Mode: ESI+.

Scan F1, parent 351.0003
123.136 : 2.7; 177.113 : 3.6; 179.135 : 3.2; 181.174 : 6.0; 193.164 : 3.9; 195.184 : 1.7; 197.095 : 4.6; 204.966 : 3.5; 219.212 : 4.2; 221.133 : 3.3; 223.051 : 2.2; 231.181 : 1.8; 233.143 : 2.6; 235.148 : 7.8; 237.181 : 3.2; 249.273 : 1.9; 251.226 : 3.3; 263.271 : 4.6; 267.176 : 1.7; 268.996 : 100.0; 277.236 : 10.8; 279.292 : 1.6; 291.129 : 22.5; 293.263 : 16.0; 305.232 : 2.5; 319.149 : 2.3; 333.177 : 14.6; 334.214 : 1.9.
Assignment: Likely salt cluster ion: C8H12O8Na5+. A better scan would help confirm this. Retention 3.9 min.

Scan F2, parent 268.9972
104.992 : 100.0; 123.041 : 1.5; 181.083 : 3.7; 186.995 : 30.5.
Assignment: Likely salt cluster ion: C6H9O6Na4+. A better scan would help confirm this. Retention 3.8 min.

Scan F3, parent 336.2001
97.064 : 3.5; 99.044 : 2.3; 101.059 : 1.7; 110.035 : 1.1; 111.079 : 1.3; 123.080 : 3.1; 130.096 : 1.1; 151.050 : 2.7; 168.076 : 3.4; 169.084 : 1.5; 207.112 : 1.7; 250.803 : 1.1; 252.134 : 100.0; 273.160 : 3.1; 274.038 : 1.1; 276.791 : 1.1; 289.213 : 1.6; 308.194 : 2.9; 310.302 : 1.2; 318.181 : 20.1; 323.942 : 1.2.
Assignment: Best ion formula, uncertain: C15H30NO7+. This ion alone may not settle the call. Retention 3.6 min.
Assigned peaks: m/z 252.134 C14H20O4+•

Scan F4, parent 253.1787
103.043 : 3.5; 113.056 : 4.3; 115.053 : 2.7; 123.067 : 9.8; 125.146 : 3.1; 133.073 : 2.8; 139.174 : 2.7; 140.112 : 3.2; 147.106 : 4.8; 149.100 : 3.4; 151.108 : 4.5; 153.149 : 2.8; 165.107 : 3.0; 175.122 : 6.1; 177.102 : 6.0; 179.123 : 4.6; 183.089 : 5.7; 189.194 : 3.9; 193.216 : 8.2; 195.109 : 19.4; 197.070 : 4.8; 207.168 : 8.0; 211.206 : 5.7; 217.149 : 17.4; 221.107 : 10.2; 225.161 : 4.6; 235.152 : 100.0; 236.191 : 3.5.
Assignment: Composition C15H25O3+; not identified further. A better scan would help confirm this. Some main peaks are unassigned, so the spectrum may be mixed. Retention 3.7 min.

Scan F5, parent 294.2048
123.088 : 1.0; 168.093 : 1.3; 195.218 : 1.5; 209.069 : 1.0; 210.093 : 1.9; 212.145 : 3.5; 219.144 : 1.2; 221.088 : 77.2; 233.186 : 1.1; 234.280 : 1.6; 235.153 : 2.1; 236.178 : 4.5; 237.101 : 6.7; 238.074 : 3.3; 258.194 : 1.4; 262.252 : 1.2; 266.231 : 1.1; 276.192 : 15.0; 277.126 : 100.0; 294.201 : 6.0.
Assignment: Best ion formula, uncertain: C17H28NO3+. A better scan would help confirm this. Some main peaks are unassigned, so the spectrum may be mixed. Retention 3.8 min.

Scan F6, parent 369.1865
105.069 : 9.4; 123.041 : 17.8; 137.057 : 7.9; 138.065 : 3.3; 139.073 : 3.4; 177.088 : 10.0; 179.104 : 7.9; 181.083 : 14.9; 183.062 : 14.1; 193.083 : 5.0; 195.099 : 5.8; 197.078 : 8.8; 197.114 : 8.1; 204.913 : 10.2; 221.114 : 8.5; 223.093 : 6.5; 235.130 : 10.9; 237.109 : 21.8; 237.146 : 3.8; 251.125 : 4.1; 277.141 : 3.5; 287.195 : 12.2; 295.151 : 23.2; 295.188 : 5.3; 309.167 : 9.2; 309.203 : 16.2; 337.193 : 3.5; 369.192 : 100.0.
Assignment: Losses from the precursor: C2H4O2 to 309.167, C2H2O3 to 295.188, C5H8O4 to 237.146. Small ions: 138.065 C6H8N3O+, 105.069 C8H9+. Formula candidates: C15H25N6O5+ (95% of fragment height); C17H30NaO7+ (90% of fragment height). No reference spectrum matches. Retention 3.8 min.

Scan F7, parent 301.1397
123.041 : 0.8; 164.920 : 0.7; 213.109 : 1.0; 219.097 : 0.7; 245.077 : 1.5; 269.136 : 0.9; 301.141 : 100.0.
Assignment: Best ion formula, uncertain: C16H22NaO4+. Retention 3.8 min.
Chance of each structure for C16H22O4 [M+Na]+: ditert-butyl benzene-1,4-dicarboxylate, CC(C)(C)OC(=O)c1ccc(C(=O)OC(C)(C)C)cc1: 14% | none of these: 86%
Assigned peaks: m/z 123.041 C5H8NaO2+ (loss of C11H14O2) | m/z 213.109 C9H18NaO4+ (loss of C7H4) | m/z 245.077 C12H14NaO4+ (loss of C4H8) | m/z 301.141 C16H22NaO4+ precursor

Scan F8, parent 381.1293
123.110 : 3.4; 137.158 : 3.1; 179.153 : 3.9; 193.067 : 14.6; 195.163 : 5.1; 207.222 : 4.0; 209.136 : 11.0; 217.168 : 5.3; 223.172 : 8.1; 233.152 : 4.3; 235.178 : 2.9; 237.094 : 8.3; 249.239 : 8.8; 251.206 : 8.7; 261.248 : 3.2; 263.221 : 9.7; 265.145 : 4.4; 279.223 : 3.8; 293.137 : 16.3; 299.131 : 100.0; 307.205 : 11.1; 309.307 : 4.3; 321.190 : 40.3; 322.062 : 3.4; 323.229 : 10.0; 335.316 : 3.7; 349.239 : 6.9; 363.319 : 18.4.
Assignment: Best ion formula, uncertain: C20H22NaO6+. Retention 3.9 min.

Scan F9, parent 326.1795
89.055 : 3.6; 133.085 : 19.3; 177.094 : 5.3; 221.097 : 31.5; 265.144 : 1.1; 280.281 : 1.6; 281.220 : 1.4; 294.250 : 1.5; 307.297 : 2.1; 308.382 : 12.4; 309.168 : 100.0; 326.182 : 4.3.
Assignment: Composition C13H28NO8+; not identified further. A better scan would help confirm this. Some main peaks are unassigned, so the spectrum may be mixed. Retention 3.6 min.

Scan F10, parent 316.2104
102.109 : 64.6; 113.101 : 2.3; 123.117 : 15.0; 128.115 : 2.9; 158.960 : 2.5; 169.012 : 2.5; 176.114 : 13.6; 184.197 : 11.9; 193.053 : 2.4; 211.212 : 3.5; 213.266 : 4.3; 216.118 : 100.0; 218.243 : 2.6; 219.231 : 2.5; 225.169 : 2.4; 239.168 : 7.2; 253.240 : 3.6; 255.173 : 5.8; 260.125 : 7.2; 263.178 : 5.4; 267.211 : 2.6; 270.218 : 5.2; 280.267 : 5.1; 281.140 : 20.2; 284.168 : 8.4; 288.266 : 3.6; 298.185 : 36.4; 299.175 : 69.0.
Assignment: Composition C16H30NO5+; not identified further. A better scan would help confirm this. Some main peaks are unassigned, so the spectrum may be mixed. Retention 3.7 min.

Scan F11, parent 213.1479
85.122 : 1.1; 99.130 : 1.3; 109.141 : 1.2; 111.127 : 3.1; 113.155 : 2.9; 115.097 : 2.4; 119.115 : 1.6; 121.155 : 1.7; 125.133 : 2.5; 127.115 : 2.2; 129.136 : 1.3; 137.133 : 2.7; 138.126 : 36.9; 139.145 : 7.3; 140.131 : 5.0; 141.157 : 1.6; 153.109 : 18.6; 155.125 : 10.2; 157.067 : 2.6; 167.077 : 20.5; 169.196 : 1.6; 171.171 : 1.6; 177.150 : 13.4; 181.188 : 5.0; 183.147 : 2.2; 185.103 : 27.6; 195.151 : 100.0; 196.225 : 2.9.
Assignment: Best ion formula, uncertain: C12H21O3+. A better scan would help confirm this. Some main peaks are unassigned, so the spectrum may be mixed. Retention 3.8 min.

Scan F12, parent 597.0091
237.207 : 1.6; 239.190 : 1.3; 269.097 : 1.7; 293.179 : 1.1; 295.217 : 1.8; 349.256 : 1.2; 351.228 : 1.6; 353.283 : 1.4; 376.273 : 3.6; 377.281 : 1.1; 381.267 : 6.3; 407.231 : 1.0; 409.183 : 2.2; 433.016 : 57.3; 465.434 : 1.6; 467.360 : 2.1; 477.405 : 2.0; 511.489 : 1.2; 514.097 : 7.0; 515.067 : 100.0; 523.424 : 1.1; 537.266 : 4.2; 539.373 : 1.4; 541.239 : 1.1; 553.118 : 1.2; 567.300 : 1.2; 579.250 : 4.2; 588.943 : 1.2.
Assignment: Likely salt cluster ion: C14H21O14Na8+. A better scan would help confirm this. Retention 3.9 min.

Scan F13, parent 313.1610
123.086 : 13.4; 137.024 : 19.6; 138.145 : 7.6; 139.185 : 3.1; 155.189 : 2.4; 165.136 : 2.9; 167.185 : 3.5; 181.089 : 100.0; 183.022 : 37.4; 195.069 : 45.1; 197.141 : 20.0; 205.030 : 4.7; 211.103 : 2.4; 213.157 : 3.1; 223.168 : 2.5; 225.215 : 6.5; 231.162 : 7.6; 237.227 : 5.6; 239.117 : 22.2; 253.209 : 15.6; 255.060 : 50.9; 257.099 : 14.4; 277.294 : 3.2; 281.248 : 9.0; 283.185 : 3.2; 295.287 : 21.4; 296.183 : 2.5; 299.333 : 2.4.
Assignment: Best ion formula, uncertain: C14H26NaO6+. A better scan would help confirm this. Some main peaks are unassigned, so the spectrum may be mixed. Retention 3.8 min.

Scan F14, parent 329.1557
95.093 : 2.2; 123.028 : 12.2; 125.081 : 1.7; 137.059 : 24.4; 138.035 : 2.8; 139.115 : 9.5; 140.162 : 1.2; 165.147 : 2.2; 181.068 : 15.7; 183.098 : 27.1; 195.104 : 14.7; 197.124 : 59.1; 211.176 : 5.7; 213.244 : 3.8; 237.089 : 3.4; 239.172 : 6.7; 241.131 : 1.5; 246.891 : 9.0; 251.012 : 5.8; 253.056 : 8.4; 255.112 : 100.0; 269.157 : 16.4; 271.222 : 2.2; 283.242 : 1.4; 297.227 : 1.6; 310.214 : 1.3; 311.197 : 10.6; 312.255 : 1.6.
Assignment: Best ion formula, uncertain: C14H26NaO7+. This ion alone may not settle the call. Some main peaks are unassigned, so the spectrum may be mixed. Retention 3.8 min.

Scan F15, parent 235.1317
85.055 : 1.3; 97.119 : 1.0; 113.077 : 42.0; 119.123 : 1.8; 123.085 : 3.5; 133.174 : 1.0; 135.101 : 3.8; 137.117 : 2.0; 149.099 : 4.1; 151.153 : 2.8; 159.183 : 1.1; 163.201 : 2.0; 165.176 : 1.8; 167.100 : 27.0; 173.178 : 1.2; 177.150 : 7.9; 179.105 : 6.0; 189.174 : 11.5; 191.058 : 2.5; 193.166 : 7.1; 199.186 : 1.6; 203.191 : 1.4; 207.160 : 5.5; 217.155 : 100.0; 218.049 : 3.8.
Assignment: Composition C14H19O3+; not identified further. A better scan would help confirm this. Some main peaks are unassigned, so the spectrum may be mixed. Retention 3.7 min.

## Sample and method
Species: Homo sapiens
MS platform: LTQ Orbitrap Velos
Study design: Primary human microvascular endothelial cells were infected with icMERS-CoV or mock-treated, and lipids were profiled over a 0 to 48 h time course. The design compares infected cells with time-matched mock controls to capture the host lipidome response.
Run details: material: primary human microvascular endothelial cells; method: lipidomics, positive mode, HSS T3 column, LTQ Orbitrap Velos; treatment: mock infection; extract: MPLEx chloroform phase (lipids); time: 12 h
Title: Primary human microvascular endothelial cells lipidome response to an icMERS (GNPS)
Tags: omics, lipidomics, MERS-CoV
